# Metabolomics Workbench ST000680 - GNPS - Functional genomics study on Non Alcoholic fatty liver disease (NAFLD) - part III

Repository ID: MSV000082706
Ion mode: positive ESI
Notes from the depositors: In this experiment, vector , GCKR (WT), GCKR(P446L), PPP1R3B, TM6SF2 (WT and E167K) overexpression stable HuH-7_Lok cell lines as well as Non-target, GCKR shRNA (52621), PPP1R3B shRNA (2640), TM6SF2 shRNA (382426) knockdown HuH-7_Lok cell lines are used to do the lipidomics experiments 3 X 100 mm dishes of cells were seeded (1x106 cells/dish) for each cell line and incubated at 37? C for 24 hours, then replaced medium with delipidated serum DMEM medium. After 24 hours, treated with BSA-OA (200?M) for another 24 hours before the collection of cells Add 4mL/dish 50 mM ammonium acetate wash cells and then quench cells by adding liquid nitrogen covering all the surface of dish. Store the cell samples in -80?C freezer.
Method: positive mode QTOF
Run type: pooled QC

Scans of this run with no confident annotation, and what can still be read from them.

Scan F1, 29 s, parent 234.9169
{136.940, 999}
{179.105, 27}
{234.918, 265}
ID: Probably not a sample metabolite as such: salt cluster ion, C2H6O6PK2+. A better scan would help confirm this.

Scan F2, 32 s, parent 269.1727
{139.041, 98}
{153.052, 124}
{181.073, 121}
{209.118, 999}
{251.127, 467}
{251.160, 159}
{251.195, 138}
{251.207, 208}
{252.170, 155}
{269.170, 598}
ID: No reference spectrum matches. Formula: undetermined.

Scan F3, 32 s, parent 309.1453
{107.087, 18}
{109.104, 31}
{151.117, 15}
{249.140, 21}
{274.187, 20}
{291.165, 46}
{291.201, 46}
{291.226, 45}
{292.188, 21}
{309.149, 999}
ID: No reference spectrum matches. Formula: undetermined.

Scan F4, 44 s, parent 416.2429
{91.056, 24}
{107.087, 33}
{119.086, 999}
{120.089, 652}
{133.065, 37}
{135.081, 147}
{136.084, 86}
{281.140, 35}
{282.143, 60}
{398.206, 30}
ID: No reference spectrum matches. Formula: undetermined. Small ions: 135.081 C9H11O+, 119.086 C9H11+.

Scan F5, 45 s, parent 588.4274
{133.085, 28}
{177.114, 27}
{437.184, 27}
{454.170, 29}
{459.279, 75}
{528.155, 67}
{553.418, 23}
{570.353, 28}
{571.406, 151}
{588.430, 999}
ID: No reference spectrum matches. Formula: undetermined.

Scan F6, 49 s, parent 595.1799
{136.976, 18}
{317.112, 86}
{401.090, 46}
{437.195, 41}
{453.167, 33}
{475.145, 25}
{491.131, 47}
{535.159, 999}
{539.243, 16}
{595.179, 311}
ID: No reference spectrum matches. Tentative formulas, best first: C27H32KN4O9+ 0.13. Mass differences fit C2H4O2 to 535.159.

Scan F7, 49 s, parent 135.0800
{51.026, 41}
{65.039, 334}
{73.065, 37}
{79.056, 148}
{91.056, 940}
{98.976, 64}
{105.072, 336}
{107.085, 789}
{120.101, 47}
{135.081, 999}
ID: Ion formula probably C9H11O+. This spectrum alone may not be enough to confirm it.

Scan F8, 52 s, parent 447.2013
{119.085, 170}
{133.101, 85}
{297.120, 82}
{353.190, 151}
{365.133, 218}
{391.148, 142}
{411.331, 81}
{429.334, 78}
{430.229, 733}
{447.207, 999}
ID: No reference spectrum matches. Formula: undetermined. Small ions: 133.101 C10H13+, 119.085 C9H11+.

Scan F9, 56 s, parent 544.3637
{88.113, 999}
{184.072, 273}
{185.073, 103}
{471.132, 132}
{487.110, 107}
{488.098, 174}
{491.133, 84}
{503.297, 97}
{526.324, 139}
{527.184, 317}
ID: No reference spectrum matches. Formula: undetermined. Small ions: 88.113 C5H14N+.

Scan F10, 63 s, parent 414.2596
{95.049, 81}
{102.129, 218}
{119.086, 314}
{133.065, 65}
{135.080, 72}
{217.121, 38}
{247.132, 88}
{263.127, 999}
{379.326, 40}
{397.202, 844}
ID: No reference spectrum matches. Formula: undetermined. Small ions: 119.086 C9H11+, 102.129 C6H16N+.

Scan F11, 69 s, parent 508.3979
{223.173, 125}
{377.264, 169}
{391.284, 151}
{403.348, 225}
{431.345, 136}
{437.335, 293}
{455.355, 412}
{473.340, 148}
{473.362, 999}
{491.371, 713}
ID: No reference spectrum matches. Formula: undetermined. Mass differences fit NH3 to 491.371, H2O + NH3 to 473.362.

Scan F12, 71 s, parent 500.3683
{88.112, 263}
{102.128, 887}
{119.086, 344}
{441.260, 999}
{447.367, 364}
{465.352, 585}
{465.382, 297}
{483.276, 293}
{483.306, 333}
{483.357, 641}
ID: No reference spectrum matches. Formula: undetermined. Small ions: 119.086 C9H11+, 102.128 C6H16N+, 88.112 C5H14N+.

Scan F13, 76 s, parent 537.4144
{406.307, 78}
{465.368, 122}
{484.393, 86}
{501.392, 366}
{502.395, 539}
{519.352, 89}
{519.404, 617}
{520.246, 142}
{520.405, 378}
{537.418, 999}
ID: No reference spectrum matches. Formula: undetermined. Mass differences fit H2O to 519.404, 2 H2O to 501.392.

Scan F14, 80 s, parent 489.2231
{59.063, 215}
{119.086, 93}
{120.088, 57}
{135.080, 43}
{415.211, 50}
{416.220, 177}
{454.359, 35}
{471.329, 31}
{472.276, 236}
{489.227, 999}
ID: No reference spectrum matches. Formula: undetermined. Small ions: 135.080 C9H11O+, 119.086 C9H11+.

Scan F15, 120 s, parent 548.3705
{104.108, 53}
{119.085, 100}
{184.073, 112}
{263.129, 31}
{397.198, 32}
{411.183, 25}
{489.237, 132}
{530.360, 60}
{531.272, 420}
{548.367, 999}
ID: Ion formula C28H55NO7P+; adduct and structure open.
